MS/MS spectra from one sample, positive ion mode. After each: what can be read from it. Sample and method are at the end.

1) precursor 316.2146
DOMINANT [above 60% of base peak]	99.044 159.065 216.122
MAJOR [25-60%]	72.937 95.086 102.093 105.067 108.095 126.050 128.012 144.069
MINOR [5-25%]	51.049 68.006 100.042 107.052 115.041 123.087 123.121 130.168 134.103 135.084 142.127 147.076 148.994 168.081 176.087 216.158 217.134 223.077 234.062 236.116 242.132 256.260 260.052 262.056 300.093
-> Ion formula probably C16H30NO5+. A better scan would help confirm this. Some main peaks are unassigned, so the spectrum may be mixed. Retention 169 s.

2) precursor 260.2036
DOMINANT [above 60% of base peak]	162.128 [C11H16N+ (loss of C6H10O)] 242.191 [C17H24N+ (loss of H2O)]
MINOR [5-25%]	80.012 [C4H2NO+] 87.026 90.126 105.070 [C8H9+] 112.115 115.059 117.072 123.166 129.087 130.078 131.086 [C10H11+] 136.113 [C9H14N+] 138.130 145.118 151.007 155.097 159.106 160.111 [C11H14N+] 160.969 162.160 163.134 174.127 [C12H16N+ (loss of C5H10O)] 176.077 183.091 196.938 213.148 214.155 216.954 219.211 232.132 232.885 239.763 242.231 243.191
-> Tentatively Vesamicol, OC1CCCCC1N1CCC(c2ccccc2)CC1 (C17H25NO, [M+H]+). Retention 204 s.
Chance of each structure for C17H25NO [M+H]+: Vesamicol, OC1CCCCC1N1CCC(c2ccccc2)CC1: 62%; not listed: 38%

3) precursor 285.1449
DOMINANT [above 60% of base peak]	198.037 [C12H8NS+ (*N1c2ccccc2Sc2ccccc21)]
MAJOR [25-60%]	199.041
MINOR [5-25%]	105.073 [C5H13S+] 130.066 [C9H8N+] 148.017 154.066 [C11H8N+] 155.065 [C7H11N2S+] 162.038 [C9H8NS+] 167.075 197.033 200.037 201.036 206.098 208.110 [C15H14N+ (loss of C2H7NS)] 225.063 226.063 240.083 [C15H14NS+ (loss of C2H7N)]
TRACE [below 5%]	103.052 106.063 107.958 133.035 136.020 159.088 160.797 163.942 172.031 172.833 180.076 183.798 185.036 190.004 204.105 212.068 241.108 242.074 248.106
-> [M+H]+ of C17H20N2S, probably Promethazine, CC(CN1c2ccccc2Sc2ccccc21)N(C)C. Likely class: Benzothiazines. A better scan would help confirm this. Retention 218 s.
Chance of each structure for C17H20N2S [M+H]+: Promethazine, CC(CN1c2ccccc2Sc2ccccc21)N(C)C: 79%; not listed: 21%

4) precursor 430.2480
DOMINANT [above 60% of base peak]	216.123 [C10H18NO4+]
MAJOR [25-60%]	159.063 [C7H11O4+]
MINOR [5-25%]	95.084 [C7H11+] 96.088 99.045 [C5H7O2+] 99.138 102.093 115.043 123.120 126.054 [C6H8NO2+] 132.018 133.051 135.003 135.095 135.119 141.923 144.065 [C6H10NO3+] 145.053 187.072 194.849 199.140 216.044 217.127 218.128 229.083 [C14H13O3+] 242.089 [C7H16NO8+] 242.139 [C12H20NO4+] 255.162 279.107 [C11H19O8+] 285.181 [C19H25O2+] 305.179 311.937 327.005 367.869 373.829 430.254
-> Tentatively COC(=O)CCC(=O)OCCN1C(C)(C)CC(OC(=O)CCC(=O)OC)CC1(C)C (C21H35NO8, [M+H]+). A better scan would help confirm this. Retention 203 s.
Chance of each structure for C21H35NO8 [M+H]+: COC(=O)CCC(=O)OCCN1C(C)(C)CC(OC(=O)CCC(=O)OC)CC1(C)C: 58%; not listed: 42%

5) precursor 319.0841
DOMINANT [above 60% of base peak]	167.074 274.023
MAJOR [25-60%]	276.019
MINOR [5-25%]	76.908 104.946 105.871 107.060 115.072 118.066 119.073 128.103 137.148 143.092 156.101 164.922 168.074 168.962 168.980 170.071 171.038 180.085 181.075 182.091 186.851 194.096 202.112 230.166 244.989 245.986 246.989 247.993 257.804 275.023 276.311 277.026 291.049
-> Tentatively Brompheniramine, CN(C)CCC(c1ccc(Br)cc1)c1ccccn1 (C16H19BrN2, [M+H]+). Some main peaks are unassigned, so the spectrum may be mixed. Retention 208 s.

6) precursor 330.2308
DOMINANT [above 60% of base peak]	116.107 [C6H14NO+]
MAJOR [25-60%]	115.038 [C5H7O3+] 123.116 [C9H15+] 142.126
MINOR [5-25%]	75.963 99.871 110.095 [C7H12N+] 114.092 [C6H12NO+] 115.893 117.098 124.120 144.890 145.046 148.067 160.134 [C8H18NO2+] 177.043 184.135 218.950 245.155 [C16H21O2+ (loss of CH11NO3)] 253.005 253.879 255.156 [C14H23O4+ (loss of C3H9NO)] 261.100 263.149 293.159 314.847
-> Likely formula C17H31NO5 ([M+H]+, ion C17H32NO5+). A better scan would help confirm this. Retention 187 s.

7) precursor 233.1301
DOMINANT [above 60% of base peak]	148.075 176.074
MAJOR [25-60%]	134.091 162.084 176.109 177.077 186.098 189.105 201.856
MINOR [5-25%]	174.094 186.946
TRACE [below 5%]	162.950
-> Ion formula probably C13H17N2O2+. A better scan would help confirm this. Some main peaks are unassigned, so the spectrum may be mixed. Retention 66 s.

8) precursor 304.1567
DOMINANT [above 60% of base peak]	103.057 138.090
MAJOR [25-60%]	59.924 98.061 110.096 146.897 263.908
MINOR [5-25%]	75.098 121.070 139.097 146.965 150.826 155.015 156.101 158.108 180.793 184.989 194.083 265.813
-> Likely formula C17H21NO4 ([M+H]+, ion C17H22NO4+). Some main peaks are unassigned, so the spectrum may be mixed. Retention 170 s.

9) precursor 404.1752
DOMINANT [above 60% of base peak]	227.072 267.063 271.097 [C16H15O4+] 285.114 296.097 299.089 [C17H15O5+]
MAJOR [25-60%]	129.014 141.063 156.892 171.066 [C8H11O4+] 181.066 [C13H9O+] 183.037 191.075 207.078 [C15H11O+] 211.074 [C14H11O2+] 219.070 235.074 237.046 241.080 244.016 249.053 254.044 256.077 [C18H10NO+] 268.109 273.078 280.062 281.090 282.076 283.096 [C17H15O4+] 302.080 [C19H12NO3+] 304.095 [C19H14NO3+] 305.095 313.097 315.112 330.110 341.239
-> Ion formula probably C21H26NO7+. A better scan would help confirm this. Retention 200 s.

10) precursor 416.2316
DOMINANT [above 60% of base peak]	99.045 [C5H7O2+] 202.107 [C9H16NO4+]
MAJOR [25-60%]	102.092 [C5H12NO+] 115.037 123.117 [C9H15+] 145.049 [C6H9O4+] 203.114 216.122 [C10H18NO4+]
MINOR [5-25%]	54.891 61.029 [C2H5O2+] 69.090 101.024 [C4H5O3+] 110.092 121.099 124.125 144.065 [C6H10NO3+] 159.068 160.066 163.092 176.104 204.122 [C9H18NO4+] 210.109 217.126 239.092 [C12H15O5+] 244.150 251.011 258.089 284.191 313.228 314.865 327.214 [C18H31O5+ (loss of C2H3NO3)] 331.045 342.844 416.227 [C20H34NO8+ (precursor)]
-> Likely formula C20H33NO8 ([M+H]+, ion C20H34NO8+). A better scan would help confirm this. Retention 188 s.
Chance of each structure for C20H33NO8 [M+H]+: COC(=O)CCC(=O)OCCN1C(C)(C)CC(OC(=O)CCC(=O)O)CC1(C)C (in silico): 14%; not listed: 86%

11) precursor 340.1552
DOMINANT [above 60% of base peak]	202.087 [C12H12NO2+] 324.125 [C19H18NO4+ (loss of CH4)] 340.152 [C20H22NO4+ (precursor)]
MAJOR [25-60%]	296.122
MINOR [5-25%]	57.037 69.069 [C5H9+] 93.107 99.043 [C5H7O2+] 114.092 [C6H12NO+] 120.954 123.058 128.049 [C9H6N+] 136.143 148.080 171.069 172.071 175.081 186.059 186.164 187.061 203.088 209.100 226.089 249.096 281.106 286.999 294.114 [C18H16NO3+ (loss of C2H6O)] 295.117 303.682 308.091 308.134 309.090 310.101 311.107 325.122 326.127
-> Tentatively papaverine, COc1ccc(Cc2nccc3cc(OC)c(OC)cc23)cc1OC (C20H21NO4, [M+H]+). Likely class: Isoquinolines and derivatives. Retention 213 s.
Chance of each structure for C20H21NO4 [M+H]+: papaverine, COc1ccc(Cc2nccc3cc(OC)c(OC)cc23)cc1OC: 62%; COc1ccc(Cc2cncc3cc(OC)c(OC)cc23)cc1OC: 16%; 1-[(2,3-dimethoxyphenyl)methyl]-6,7-dimethoxyisoquinoline, COc1cc2ccnc(Cc3cccc(OC)c3OC)c2cc1OC: 4%; not listed: 18%

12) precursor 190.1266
DOMINANT [above 60% of base peak]	114.092 [C6H12NO+ (loss of C3H8S)]
MAJOR [25-60%]	131.050
MINOR [5-25%]	130.959 151.965
-> Ion formula probably C9H20NOS+. Retention 97 s.
Chance of each structure for C9H20NOS [M]+: Butyrylthiocholine, CCCC(=O)SCC[N+](C)(C)C: 25%; not listed: 75%

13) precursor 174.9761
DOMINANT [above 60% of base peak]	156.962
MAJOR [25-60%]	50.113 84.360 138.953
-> Likely inorganic or metal-containing ion. Retention 62 s.

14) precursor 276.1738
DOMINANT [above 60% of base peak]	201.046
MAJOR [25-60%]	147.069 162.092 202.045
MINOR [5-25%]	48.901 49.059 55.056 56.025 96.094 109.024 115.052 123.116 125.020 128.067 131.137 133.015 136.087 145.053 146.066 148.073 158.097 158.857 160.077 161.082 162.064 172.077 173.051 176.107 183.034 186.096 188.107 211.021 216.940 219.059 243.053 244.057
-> Ion formula probably C15H22N3O2+. A better scan would help confirm this. Some main peaks are unassigned, so the spectrum may be mixed. Retention 181 s.

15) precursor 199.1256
DOMINANT [above 60% of base peak]	171.092 [C11H11N2+ (loss of C2H4)] 199.124 [C13H15N2+ (precursor)]
MAJOR [25-60%]	144.082
MINOR [5-25%]	116.051 [C8H6N+ (loss of C5H9N)] 145.087 158.085 172.095 182.084 183.092 [C12H11N2+ (loss of CH4)] 197.106
TRACE [below 5%]	117.059 127.058 130.063 131.072 143.073 154.067 157.075 [C10H9N2+ (loss of C3H6)] 166.064 167.071 169.077 [C11H9N2+ (loss of C2H6)] 170.084 181.083 184.096 195.088
-> Tentatively Tacrine, N=c1c2c([nH]c3ccccc13)CCCC2 (C13H14N2, [M+H]+). Retention 185 s.
Chance of each structure for C13H14N2 [M+H]+: Tacrine, N=c1c2c([nH]c3ccccc13)CCCC2: 62%; not listed: 38%

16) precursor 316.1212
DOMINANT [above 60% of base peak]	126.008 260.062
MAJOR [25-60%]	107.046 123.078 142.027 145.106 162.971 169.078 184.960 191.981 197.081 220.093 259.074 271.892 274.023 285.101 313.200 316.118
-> Ion formula C17H19ClN3O+; adduct and structure open. Some main peaks are unassigned, so the spectrum may be mixed. Retention 65 s.

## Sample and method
Acquired on: maXis
Preparation in this study: Stock compounds (10 mM DMSO) pooled per row into methanol, diluted to 10 µM; Kinetex C18 column, 7 min water-acetonitrile gradient with 0.1% formic acid; Bruker maXis qTOF, positive ESI, data-dependent MS/MS.
Run type: standard
Dose: 10 µM
Extract: methanol
Study: NIH Pharmacologically Active Library
Accession: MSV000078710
